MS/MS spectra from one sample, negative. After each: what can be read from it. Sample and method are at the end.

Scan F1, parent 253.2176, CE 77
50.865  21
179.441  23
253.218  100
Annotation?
The ion is C16H29O2-. A better scan would help confirm this. The spectrum may be mixed. Observed at 1066 s.

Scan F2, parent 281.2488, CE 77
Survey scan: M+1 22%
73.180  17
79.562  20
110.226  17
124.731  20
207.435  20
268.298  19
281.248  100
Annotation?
The ion is C18H33O2-. A better scan would help confirm this. Some main peaks are unassigned, so the spectrum may be mixed. Observed at 1070 s.

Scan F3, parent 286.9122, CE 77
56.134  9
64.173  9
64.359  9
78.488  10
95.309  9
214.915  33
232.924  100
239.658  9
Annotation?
Reads as inorganic or metal-containing ion. A better scan would help confirm this. Observed at 1067 s.

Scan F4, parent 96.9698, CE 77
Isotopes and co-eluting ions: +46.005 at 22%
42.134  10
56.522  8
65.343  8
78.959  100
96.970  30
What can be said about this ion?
Best ion formula, uncertain: CH2ClO3-. A better scan would help confirm this. Observed at 1065 s.
Candidates for CH3ClO3 [M-H]-, with the chance of each: 0.30 chloromethanetriol, OC(O)(O)Cl; 0.70 not listed

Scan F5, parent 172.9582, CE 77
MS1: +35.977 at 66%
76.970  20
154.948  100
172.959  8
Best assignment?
Reads as inorganic or metal-containing ion. Observed at 1066 s.

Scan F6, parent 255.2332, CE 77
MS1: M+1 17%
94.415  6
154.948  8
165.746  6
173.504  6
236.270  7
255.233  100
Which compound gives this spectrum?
The ion is C16H31O2-. A better scan would help confirm this. Observed at 1066 s.

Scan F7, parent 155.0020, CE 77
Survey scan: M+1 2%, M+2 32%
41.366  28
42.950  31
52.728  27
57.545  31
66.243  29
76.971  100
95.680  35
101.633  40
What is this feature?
The ion is C3H7O5S-. A better scan would help confirm this. Observed at 1066 s.

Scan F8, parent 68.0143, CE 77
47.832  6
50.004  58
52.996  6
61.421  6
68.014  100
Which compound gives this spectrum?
Likely formula C3H3NO ([M-H]-, ion C3H2NO-). A better scan would help confirm this. Observed at 1069 s.

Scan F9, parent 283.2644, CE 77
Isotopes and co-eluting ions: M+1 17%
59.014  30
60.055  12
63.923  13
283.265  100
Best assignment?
Likely formula C18H36O2 ([M-H]-, ion C18H35O2-). Observed at 1070 s.
Candidates for C18H36O2 [M-H]-, with the chance of each: 0.28 Palmityl acetate, CCCCCCCCCCCCCCCCOC(C)=O; 0.72 not listed

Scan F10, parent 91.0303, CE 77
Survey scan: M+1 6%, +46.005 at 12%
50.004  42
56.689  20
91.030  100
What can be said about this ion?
Likely formula C5H4N2 ([M-H]-, ion C5H3N2-). A better scan would help confirm this. Observed at 1073 s.
Candidates for C5H4N2 [M-H]-, with the chance of each: 0.30 Pyrrole-2-carbonitrile, N#Cc1ccc[nH]1; 0.05 1H-pyrrole-3-carbonitrile, N#Cc1cc[nH]c1; 0.65 not listed

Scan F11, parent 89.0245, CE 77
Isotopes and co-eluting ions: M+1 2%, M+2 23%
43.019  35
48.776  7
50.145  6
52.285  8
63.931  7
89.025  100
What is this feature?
The ion is C3H5O3-. A better scan would help confirm this. Observed at 1071 s.

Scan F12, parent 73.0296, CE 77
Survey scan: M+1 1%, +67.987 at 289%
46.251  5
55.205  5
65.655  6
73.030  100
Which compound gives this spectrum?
Best ion formula, uncertain: C3H5O2-. A better scan would help confirm this. Observed at 1071 s.

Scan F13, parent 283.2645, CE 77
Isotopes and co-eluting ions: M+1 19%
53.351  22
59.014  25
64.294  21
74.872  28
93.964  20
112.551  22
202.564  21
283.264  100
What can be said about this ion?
The ion is C18H35O2-. A better scan would help confirm this. Some main peaks are unassigned, so the spectrum may be mixed. Observed at 1066 s.

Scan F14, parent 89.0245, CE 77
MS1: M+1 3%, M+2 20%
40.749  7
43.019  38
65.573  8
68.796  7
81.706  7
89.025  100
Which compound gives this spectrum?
The ion is C3H5O3-. A better scan would help confirm this. Observed at 1067 s.

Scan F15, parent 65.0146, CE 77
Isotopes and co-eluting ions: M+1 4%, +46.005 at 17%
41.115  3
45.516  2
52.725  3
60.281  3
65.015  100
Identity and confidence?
The ion is C3HN2-. A better scan would help confirm this. Observed at 1070 s.

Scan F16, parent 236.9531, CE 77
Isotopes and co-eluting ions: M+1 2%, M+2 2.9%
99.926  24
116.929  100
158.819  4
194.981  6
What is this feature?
Reads as inorganic or metal-containing ion. A better scan would help confirm this. Observed at 1072 s.

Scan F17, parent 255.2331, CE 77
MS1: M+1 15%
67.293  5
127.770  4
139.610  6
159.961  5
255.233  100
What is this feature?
The ion is C16H31O2-. A better scan would help confirm this. Observed at 1070 s.

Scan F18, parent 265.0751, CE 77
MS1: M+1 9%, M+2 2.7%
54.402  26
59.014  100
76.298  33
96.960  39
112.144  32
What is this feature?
Best ion formula, uncertain: C10H17O6S-. Observed at 1071 s.

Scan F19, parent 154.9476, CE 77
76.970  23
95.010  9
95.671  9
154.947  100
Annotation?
Best ion formula, uncertain: C2H3O4S2-. A better scan would help confirm this. The spectrum may be mixed. Observed at 1072 s.

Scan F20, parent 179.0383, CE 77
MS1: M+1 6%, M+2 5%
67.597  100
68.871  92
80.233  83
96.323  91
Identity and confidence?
Best ion formula, uncertain: C6H11O4S-. A better scan would help confirm this. Some main peaks are unassigned, so the spectrum may be mixed. Observed at 1068 s.

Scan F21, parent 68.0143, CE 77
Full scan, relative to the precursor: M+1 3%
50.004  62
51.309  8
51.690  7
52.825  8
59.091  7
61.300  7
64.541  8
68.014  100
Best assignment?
Likely formula C3H3NO ([M-H]-, ion C3H2NO-). Observed at 1073 s.

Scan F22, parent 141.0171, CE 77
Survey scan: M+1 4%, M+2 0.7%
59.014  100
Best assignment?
Best ion formula, uncertain: C4H6NaO4-. This ion alone may not settle the call. Observed at 1071 s.

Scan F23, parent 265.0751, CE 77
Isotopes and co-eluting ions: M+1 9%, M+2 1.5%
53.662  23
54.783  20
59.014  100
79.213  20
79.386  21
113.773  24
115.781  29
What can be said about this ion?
The ion is C10H17O6S-. A better scan would help confirm this. Some main peaks are unassigned, so the spectrum may be mixed. Observed at 1064 s.

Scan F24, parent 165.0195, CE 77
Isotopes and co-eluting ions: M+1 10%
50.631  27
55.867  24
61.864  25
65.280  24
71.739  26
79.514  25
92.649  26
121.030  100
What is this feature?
The ion is C8H5O4-. A better scan would help confirm this. Some main peaks are unassigned, so the spectrum may be mixed. Observed at 1068 s.

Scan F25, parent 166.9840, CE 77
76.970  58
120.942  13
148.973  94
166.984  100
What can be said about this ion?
Reads as inorganic or metal-containing ion. Observed at 1070 s.

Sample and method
Sample origin: Escherichia coli
Acquired on: Thermo Orbitrap Exploris 240
Preparation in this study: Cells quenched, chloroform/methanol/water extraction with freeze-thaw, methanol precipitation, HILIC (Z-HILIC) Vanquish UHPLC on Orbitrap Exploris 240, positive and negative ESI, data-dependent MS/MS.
Time: 2 h
Material: bacterial cell pellet
Dose: 4x MIC
Strain: clinical isolate
Title: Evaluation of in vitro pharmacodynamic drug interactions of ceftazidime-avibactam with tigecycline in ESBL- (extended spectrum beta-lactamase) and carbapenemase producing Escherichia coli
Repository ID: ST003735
